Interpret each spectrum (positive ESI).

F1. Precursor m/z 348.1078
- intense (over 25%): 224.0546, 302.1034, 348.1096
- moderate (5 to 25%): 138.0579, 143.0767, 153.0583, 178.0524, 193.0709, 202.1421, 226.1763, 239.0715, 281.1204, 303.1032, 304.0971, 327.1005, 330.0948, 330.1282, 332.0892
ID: Best ion formula, uncertain: C17H18NO7+. Elutes at 144 s.

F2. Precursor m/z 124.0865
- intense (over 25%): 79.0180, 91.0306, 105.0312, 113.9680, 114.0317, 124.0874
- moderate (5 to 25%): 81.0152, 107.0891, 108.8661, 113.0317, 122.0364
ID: Best ion formula, uncertain: C6H10N3+. The call may need more than this one scan. Some main peaks are unassigned, so the spectrum may be mixed. Elutes at 187 s.

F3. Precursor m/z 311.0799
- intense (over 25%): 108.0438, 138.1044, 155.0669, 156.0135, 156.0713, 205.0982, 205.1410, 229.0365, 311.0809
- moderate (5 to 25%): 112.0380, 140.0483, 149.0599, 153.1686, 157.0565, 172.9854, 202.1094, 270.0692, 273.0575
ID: [M+H]+ of C12H14N4O4S; a weak lead is Sulfadimethoxine, COc1cc(NS(=O)(=O)c2ccc(N)cc2)nc(OC)n1 or something close to it. Elutes at 198 s.

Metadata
Species: Porites lobata
Mass spectrometer: maXis
Study design: Untargeted positive-mode LC-MS profiling of a marine tide pool community in Hawaii, sampling corals and surrounding sea water. Samples from Montipora capitata, Montipora flabellata and Porites lobata are compared with day and night water blanks.
This injection: method: positive mode LC-MS, maXis
Dataset: Waiopae Positive LCMS profile
